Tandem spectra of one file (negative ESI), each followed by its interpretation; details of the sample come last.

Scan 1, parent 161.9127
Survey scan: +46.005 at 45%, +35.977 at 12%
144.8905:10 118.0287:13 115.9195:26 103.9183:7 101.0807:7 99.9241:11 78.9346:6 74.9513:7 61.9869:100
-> Reads as inorganic or metal-containing ion. RT 1.8 min. Energy setting: 60.

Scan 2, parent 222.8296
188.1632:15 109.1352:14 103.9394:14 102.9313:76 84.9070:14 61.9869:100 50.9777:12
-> Reads as inorganic or metal-containing ion. RT 1.9 min. Energy setting: 60.

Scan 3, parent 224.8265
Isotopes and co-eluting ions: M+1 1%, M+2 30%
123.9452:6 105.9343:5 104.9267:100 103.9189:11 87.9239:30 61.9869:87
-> Reads as inorganic or metal-containing ion. RT 1.9 min. Energy setting: 60.

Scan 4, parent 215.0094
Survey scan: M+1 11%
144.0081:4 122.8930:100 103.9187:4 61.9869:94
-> Reads as inorganic or metal-containing ion. RT 1.9 min. Energy setting: 60.

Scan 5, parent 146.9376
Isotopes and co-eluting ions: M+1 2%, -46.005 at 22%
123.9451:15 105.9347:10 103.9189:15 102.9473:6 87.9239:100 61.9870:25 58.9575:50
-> Reads as inorganic or metal-containing ion. RT 1.9 min. Energy setting: 60.

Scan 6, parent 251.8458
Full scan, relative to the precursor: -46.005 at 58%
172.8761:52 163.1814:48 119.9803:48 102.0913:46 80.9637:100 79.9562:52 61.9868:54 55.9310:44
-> Reads as inorganic or metal-containing ion. RT 1.9 min. Energy setting: 60.

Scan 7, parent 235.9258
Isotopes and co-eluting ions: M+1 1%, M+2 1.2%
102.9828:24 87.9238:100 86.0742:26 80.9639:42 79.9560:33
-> Reads as inorganic or metal-containing ion. RT 1.9 min. Energy setting: 60.

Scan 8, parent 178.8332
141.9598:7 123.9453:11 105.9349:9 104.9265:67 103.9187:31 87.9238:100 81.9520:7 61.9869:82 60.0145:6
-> Reads as inorganic or metal-containing ion. RT 1.9 min. Energy setting: 60.

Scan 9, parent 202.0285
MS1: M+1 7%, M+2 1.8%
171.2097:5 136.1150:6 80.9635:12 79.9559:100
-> Reads as inorganic or metal-containing ion. RT 2.0 min. Energy setting: 60.

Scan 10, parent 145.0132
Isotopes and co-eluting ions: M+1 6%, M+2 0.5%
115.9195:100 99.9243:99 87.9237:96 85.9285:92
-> Reads as inorganic or metal-containing ion. RT 2.0 min. Energy setting: 60.

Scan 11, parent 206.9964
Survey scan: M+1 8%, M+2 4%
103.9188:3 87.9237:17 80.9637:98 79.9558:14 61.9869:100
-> Reads as inorganic or metal-containing ion. RT 2.0 min. Energy setting: 60.

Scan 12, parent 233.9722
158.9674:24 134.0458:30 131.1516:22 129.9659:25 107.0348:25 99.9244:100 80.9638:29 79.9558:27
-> Reads as inorganic or metal-containing ion. The spectrum may be mixed. RT 2.1 min. Energy setting: 60.

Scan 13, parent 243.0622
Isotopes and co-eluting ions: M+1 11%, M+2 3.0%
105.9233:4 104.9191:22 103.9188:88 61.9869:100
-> Reads as inorganic or metal-containing ion. RT 2.1 min. Energy setting: 60.

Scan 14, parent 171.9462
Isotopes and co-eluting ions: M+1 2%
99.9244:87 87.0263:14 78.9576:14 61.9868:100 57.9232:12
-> Reads as inorganic or metal-containing ion. RT 2.1 min. Energy setting: 60.

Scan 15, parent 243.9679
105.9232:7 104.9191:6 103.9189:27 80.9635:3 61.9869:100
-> Reads as inorganic or metal-containing ion. The spectrum may be mixed. RT 2.1 min. Energy setting: 60.

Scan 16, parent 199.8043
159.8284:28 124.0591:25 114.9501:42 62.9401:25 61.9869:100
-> Reads as inorganic or metal-containing ion. RT 2.2 min. Energy setting: 60.

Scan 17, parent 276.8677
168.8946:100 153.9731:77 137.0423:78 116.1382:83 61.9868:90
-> Reads as inorganic or metal-containing ion. RT 2.3 min. Energy setting: 60.

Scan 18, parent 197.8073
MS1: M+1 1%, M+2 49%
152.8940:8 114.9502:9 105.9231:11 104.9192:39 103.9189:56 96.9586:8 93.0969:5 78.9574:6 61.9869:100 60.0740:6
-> Reads as inorganic or metal-containing ion. RT 2.3 min. Energy setting: 60.

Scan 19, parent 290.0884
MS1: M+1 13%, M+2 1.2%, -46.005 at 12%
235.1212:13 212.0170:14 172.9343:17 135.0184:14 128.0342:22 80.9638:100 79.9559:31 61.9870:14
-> Ion formula probably C11H16NO8-. A better scan would help confirm this. Much of the strong signal is not assigned to this ion. RT 2.3 min. Energy setting: 60.

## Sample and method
Organism or sample type: Rattus norvegicus
Acquired on: Thermo Q Exactive Orbitrap
Sample: material: feces; treatment: normal saline (CCl4 model control); health: CCl4-induced liver fibrosis; time: 2 weeks; sample source: normal saline; chromatography: Reversed phase; ACQUITY UPLC HSS T3 (100 x 2.1mm, 1.8um)
Title: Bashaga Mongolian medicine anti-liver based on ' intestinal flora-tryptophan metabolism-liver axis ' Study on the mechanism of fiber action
